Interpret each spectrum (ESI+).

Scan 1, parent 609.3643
{267.1719, 30}
{379.3007, 94} C27H39O+
{397.3114, 534} C27H41O2+
{398.3130, 100}
{415.3216, 422} C27H43O3+
{416.3229, 136}
{433.3323, 999} C27H45O4+
{434.3371, 255}
{435.3351, 63}
{555.3271, 28}
{573.3411, 88} C33H49O8+ loss of 2 H2O
{574.3572, 35}
{591.3529, 123} C33H51O9+ loss of H2O
{609.3690, 61}
Result: Tentative composition C33H53O10+. Estimated probability 0.61. tR 215 s.

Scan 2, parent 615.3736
{129.0905, 49} C7H13O2+
{197.0756, 56}
{253.1932, 59} C19H25+
{349.2877, 50}
{367.3031, 214}
{385.3107, 999} C26H41O2+
{386.3161, 358}
{387.3174, 48}
{403.3203, 359} C26H43O3+
{404.3200, 76}
{561.3416, 123} C32H49O8+ loss of 3 H2O
{562.3340, 69}
{579.3511, 193} C32H51O9+ loss of 2 H2O
{580.3523, 68}
Result: Likely formula C32H54O11 ([M+H]+, ion C32H55O11+). Estimated probability 0.88. tR 202 s.

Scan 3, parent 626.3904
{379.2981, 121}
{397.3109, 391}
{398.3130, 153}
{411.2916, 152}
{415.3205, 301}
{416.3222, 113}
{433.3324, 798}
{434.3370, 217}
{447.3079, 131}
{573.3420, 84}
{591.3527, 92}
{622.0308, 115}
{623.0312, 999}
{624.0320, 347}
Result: Tentative composition C33H56NO10+. This ion alone may not settle the call. tR 214 s.

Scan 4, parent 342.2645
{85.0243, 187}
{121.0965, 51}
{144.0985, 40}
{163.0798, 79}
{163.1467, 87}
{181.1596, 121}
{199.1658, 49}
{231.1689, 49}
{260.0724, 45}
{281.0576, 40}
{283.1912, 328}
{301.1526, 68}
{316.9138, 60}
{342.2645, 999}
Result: Tentative composition C19H36NO4+. tR 225 s.

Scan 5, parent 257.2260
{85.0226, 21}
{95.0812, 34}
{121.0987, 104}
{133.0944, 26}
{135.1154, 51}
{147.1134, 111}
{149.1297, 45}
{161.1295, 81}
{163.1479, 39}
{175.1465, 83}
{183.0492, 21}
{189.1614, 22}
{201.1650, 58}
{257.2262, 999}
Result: Tentative composition C19H29+. tR 204 s.

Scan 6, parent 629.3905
{381.3150, 564}
{382.3190, 167}
{399.3257, 999} C27H43O2+
{400.3265, 342}
{414.3001, 81}
{417.3370, 821} C27H45O3+
{418.3416, 222}
{435.3490, 191}
{453.3557, 170} C27H49O5+
{557.3470, 134} C33H49O7+ loss of H8O4
{558.3503, 67}
{575.3601, 194}
{576.3625, 71}
{593.3649, 132} C33H53O9+ loss of 2 H2O
Result: Likely formula C33H56O11 ([M+H]+, ion C33H57O11+). Likely class: Steroids and steroid derivatives. Estimated probability 0.86. tR 209 s.

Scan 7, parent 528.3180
{202.9893, 109}
{271.2332, 82}
{282.2194, 91} C20H28N+
{299.2355, 999} C21H31O+
{300.2402, 326}
{317.2511, 373}
{318.2444, 123}
{318.2773, 88} C21H36NO+
{335.2677, 288}
{336.2658, 85} C24H34N+
{357.2467, 162}
{493.2727, 150}
{494.2794, 115}
{512.2828, 103} C26H42NO9+ loss of CH4
Result: Tentative composition C27H46NO9+. Estimated probability 0.57. tR 212 s.

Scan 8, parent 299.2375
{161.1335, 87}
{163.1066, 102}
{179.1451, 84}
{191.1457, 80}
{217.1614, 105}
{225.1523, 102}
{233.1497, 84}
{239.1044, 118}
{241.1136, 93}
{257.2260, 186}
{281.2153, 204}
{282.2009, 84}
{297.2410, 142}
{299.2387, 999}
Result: Losses from the precursor: C2H2O to 257.2260. tR 212 s.

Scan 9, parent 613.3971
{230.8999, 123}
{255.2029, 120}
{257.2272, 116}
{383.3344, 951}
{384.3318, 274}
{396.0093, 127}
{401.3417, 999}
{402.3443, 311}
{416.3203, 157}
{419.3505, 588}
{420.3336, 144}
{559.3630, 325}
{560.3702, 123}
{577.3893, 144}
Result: Ion formula C33H57O10+; adduct and structure open. A better scan would help confirm this. tR 218 s.

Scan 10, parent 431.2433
{135.1181, 18}
{145.1010, 30}
{147.1141, 72}
{159.1165, 40} C12H15+
{161.1292, 98}
{173.1309, 56} C13H17+
{174.1347, 26}
{255.2101, 829} C19H27+
{256.2121, 69}
{257.2198, 18}
{431.2438, 999} C25H35O6+ precursor
Result: Tentative composition C25H35O6+. A better scan would help confirm this. Estimated probability 0.74. tR 206 s.

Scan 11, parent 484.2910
{141.0158, 101}
{159.0264, 119}
{199.1466, 71} C15H19+
{255.2100, 744} C19H27+
{256.2131, 134}
{273.2202, 999} C19H29O+
{274.2256, 173}
{291.2325, 567} C19H31O2+
{292.2356, 119}
{431.2418, 44} C25H35O6+ loss of 2 H2O + NH3
{432.2505, 77}
{449.2580, 75}
{467.2581, 53}
{484.2914, 378} C25H42NO8+ precursor
Result: [M+NH4]+ of C25H38O8; probably Androsterone glucuronide, CC12CCC3C(CCC4CC(OC5OC(C(=O)O)C(O)C(O)C5O)CCC43C)C1CCC2=O or a near isomer. Likely class: Steroids and steroid derivatives. Estimated probability 0.75. tR 207 s.
Ranked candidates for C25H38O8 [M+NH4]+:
Androsterone glucuronide, CC12CCC3C(CCC4CC(OC5OC(C(=O)O)C(O)C(O)C5O)CCC43C)C1CCC2=O: 0.75
5alpha-dihydrotestosterone 17-O-(beta-glucuronate), CC12CCC(=O)CC1CCC1C2CCC2(C)C(OC3OC(C(=O)O)C(O)C(O)C3O)CCC12: 0.12
none of these: 0.13

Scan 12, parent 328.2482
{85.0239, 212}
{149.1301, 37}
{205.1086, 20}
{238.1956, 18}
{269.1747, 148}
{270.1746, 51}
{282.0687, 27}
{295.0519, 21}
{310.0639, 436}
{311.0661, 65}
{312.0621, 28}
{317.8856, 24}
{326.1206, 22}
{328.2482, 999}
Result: Ion formula C18H34NO4+; adduct and structure open. tR 212 s.

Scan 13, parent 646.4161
{381.3161, 545}
{382.3187, 174}
{399.3242, 999}
{400.3273, 408}
{417.3351, 844} C27H45O3+
{418.3393, 302}
{435.3468, 258} C27H47O4+
{453.3559, 324} C27H49O5+
{475.3458, 189}
{575.3564, 160} C33H51O8+ loss of H9NO3
{576.3491, 149} C32H50NO8+ loss of CH10O3
{611.3771, 135} C33H55O10+ loss of H2O + NH3
{644.0062, 179}
{646.4192, 131} C33H60NO11+ precursor
Result: Likely formula C33H56O11 ([M+NH4]+, ion C33H60NO11+). Likely class: Steroids and steroid derivatives. Estimated probability 0.93. tR 208 s.

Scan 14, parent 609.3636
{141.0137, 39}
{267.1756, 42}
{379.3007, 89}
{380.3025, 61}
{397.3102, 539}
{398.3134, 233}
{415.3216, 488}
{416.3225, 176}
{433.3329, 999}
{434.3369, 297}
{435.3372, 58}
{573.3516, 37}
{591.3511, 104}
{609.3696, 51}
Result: Tentative composition C33H53O10+. tR 214 s.

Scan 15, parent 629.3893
{381.3148, 373}
{382.3189, 135}
{399.3264, 960} C27H43O2+
{400.3300, 354}
{417.3365, 999} C27H45O3+
{418.3382, 321}
{419.3417, 65}
{435.3469, 186} C27H47O4+
{453.3560, 165} C27H49O5+
{454.3621, 59}
{557.3464, 86} C33H49O7+ loss of H8O4
{575.3599, 189}
{593.3698, 108} C33H53O9+ loss of 2 H2O
{611.3793, 56} C33H55O10+ loss of H2O
Result: Likely formula C33H56O11 ([M+H]+, ion C33H57O11+). Estimated probability 0.86. tR 208 s.

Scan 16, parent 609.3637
{173.1355, 59}
{299.2387, 53}
{380.3020, 52}
{397.3063, 122} C27H41O2+
{399.3287, 74}
{415.3216, 303} C27H43O3+
{416.3183, 99}
{417.3322, 47} C27H45O3+
{432.3336, 70}
{433.3313, 999} C27H45O4+
{434.3343, 398}
{573.3372, 76} C33H49O8+ loss of 2 H2O
{591.3578, 76}
{609.3646, 217} C33H53O10+ precursor
Result: Likely formula C33H52O10 ([M+H]+, ion C33H53O10+). Estimated probability 0.70. tR 210 s.

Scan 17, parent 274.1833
{119.0821, 64}
{121.1008, 60} C9H13+
{145.0277, 128}
{161.1297, 105}
{169.1031, 154} C10H17S+
{179.1419, 64} C12H19O+ loss of C2H9NOS
{183.1202, 63} C11H19S+ loss of C3H9NO2
{211.1153, 166} C12H19OS+ loss of C2H9NO
{212.1171, 113}
{229.1259, 549} C12H21O2S+ loss of C2H7N
{230.1264, 65}
{257.1566, 999} C14H25O2S+ loss of NH3
{258.1568, 246}
{274.1831, 281} C14H28NO2S+ precursor
Result: Tentative composition C14H28NO2S+. Estimated probability 0.61. tR 205 s.

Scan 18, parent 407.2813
{213.0066, 104}
{229.1207, 109}
{231.1723, 147} C16H23O+
{256.8432, 123}
{307.2444, 303} C16H35O5+
{308.2359, 120}
{325.2491, 145} C23H33O+ loss of CH6O4
{335.2272, 142}
{353.2453, 999} C24H33O2+ loss of 3 H2O
{354.2497, 175}
{369.2465, 156}
{370.2186, 117}
{371.2590, 349} C24H35O3+ loss of 2 H2O
{389.2657, 363} C24H37O4+ loss of H2O
Result: Tentative composition C24H39O5+. Estimated probability 0.79. tR 211 s.

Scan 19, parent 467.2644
{145.0974, 57}
{149.1304, 33}
{173.1351, 40}
{199.1477, 100} C15H19+
{201.1620, 45} C15H21+
{215.1793, 215} C16H23+
{255.2099, 999} C19H27+
{256.2152, 116}
{273.1557, 33}
{273.2220, 908} C19H29O+
{274.2220, 176}
{291.2306, 358} C19H31O2+
{292.2384, 133} C19H32O2+•
{413.3117, 43}
Result: [M+H]+ of C25H38O8; probably Androsterone glucuronide, CC12CCC3C(CCC4CC(OC5OC(C(=O)O)C(O)C(O)C5O)CCC43C)C1CCC2=O or a near isomer. Estimated probability 0.75. tR 207 s.
Ranked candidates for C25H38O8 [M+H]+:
Androsterone glucuronide, CC12CCC3C(CCC4CC(OC5OC(C(=O)O)C(O)C(O)C5O)CCC43C)C1CCC2=O: 0.75
5alpha-dihydrotestosterone 17-O-(beta-glucuronate), CC12CCC(=O)CC1CCC1C2CCC2(C)C(OC3OC(C(=O)O)C(O)C(O)C3O)CCC12: 0.12
none of these: 0.13

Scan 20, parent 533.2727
{165.1217, 26}
{199.0211, 83} C6H8NaO6+
{278.2523, 42}
{282.2018, 27}
{318.2469, 33}
{337.2585, 42} C17H37O6+
{357.2408, 999}
{358.2470, 128}
{359.2566, 49}
{375.2567, 49}
{410.9179, 28}
{415.1910, 26}
{424.0099, 27}
{533.2743, 872} C27H42NaO9+ precursor
Result: Tentative composition C27H42NaO9+. Estimated probability 0.59. tR 211 s.

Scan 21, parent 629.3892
{253.1951, 77} C19H25+
{381.3172, 396}
{382.3253, 73}
{399.3262, 999} C27H43O2+
{400.3286, 241}
{414.2962, 224}
{417.3366, 383} C27H45O3+
{418.3360, 128}
{435.3461, 123} C27H47O4+
{453.3553, 162} C27H49O5+
{575.3521, 117} C33H51O8+ loss of 3 H2O
{593.3661, 120} C33H53O9+ loss of 2 H2O
{611.3833, 78}
{629.3906, 96} C33H57O11+ precursor
Result: Likely formula C33H56O11 ([M+H]+, ion C33H57O11+). Estimated probability 0.85. tR 204 s.

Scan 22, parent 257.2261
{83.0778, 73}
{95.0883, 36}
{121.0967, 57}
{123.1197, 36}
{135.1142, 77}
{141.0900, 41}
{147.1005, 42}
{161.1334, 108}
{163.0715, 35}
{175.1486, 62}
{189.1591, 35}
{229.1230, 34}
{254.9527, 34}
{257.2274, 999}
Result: Tentative composition C19H29+. tR 205 s.

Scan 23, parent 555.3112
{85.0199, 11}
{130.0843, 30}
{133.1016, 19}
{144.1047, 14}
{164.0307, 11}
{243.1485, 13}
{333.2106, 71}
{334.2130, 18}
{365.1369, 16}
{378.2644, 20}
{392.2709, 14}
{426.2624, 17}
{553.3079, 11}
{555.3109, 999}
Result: By mass alone: 133.1016 C10H13+. tR 221 s.

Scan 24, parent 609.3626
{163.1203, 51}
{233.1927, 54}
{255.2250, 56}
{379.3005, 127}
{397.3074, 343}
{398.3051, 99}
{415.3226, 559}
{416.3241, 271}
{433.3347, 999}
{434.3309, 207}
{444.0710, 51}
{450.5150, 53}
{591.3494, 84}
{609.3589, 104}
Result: Likely formula C33H52O10 ([M+H]+, ion C33H53O10+). tR 213 s.

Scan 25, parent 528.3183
{147.1136, 27}
{159.1119, 24}
{255.2124, 37}
{257.2274, 51}
{271.2481, 27}
{281.2237, 78} C21H29+
{299.2372, 999} C21H31O+
{300.2402, 253}
{317.2495, 319}
{318.2505, 104}
{335.2603, 203} C24H33N+•
{357.2481, 44}
{378.1175, 22}
{475.2777, 21}
Result: Tentative composition C27H46NO9+. This ion alone may not settle the call. Estimated probability 0.86. tR 211 s.

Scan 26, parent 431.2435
{133.1014, 41} C10H13+
{135.1140, 39}
{145.0978, 142}
{147.1161, 165} C11H15+
{159.1145, 57}
{161.1281, 46}
{173.1336, 42}
{177.0367, 55}
{199.1468, 47} C15H19+
{255.2096, 999} C19H27+
{256.2105, 182}
{273.2209, 105} C19H29O+
{321.1285, 48}
{431.2426, 966}
Result: Tentative composition C25H35O6+. A better scan would help confirm this. Estimated probability 0.74. tR 209 s.

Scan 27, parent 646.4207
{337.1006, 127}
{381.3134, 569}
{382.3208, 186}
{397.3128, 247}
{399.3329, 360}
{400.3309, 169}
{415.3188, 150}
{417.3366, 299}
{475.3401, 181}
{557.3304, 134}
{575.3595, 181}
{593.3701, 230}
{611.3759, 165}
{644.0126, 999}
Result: Ion formula C33H60NO11+; adduct and structure open. A better scan would help confirm this. tR 210 s.

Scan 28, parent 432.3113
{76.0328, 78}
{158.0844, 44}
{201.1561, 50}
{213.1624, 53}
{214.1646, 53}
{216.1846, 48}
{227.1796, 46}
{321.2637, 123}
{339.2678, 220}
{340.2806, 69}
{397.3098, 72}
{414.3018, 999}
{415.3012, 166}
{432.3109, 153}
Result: Tentative composition C26H42NO4+. A better scan would help confirm this. tR 214 s.

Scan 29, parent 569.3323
{137.1248, 101}
{147.1196, 101}
{275.1862, 84} C14H27O5+
{339.2687, 152} C24H35O+
{357.2797, 999} C24H37O2+
{358.2792, 279}
{393.2623, 91} C23H37O5+
{394.2988, 104}
{404.7772, 110}
{413.0955, 84}
{469.0908, 117}
{474.0147, 91}
{510.1743, 97}
{569.3320, 123} C30H49O10+ precursor
Result: Tentative composition C30H49O10+. Likely class: Steroids and steroid derivatives. Estimated probability 0.82. tR 222 s.
Ranked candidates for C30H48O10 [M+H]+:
hyodeoxycholate 6-O-(beta-glucuronate), CC(CCC(=O)O)C1CCC2C3CC(OC4OC(C(=O)O)C(O)C(O)C4O)C4CC(O)CCC4(C)C3CCC12C: 0.14
deoxycholic acid 3-glucuronide, CC(CCC(=O)O)C1CCC2C3CCC4CC(OC5OC(C(=O)O)C(O)C(O)C5O)CCC4(C)C3CC(O)C12C: 0.04
CC(CCC(=O)O)C1CCC2C3C(O)CC4CC(OC5OC(C(=O)O)C(O)C(O)C5O)CCC4(C)C3CCC12C: 0.04
none of these: 0.78

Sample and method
Organism or sample type: Homo sapiens
Mass spectrometer: maXis
Material: urine
Clinical group: healthy
Study: DrugMetabolism
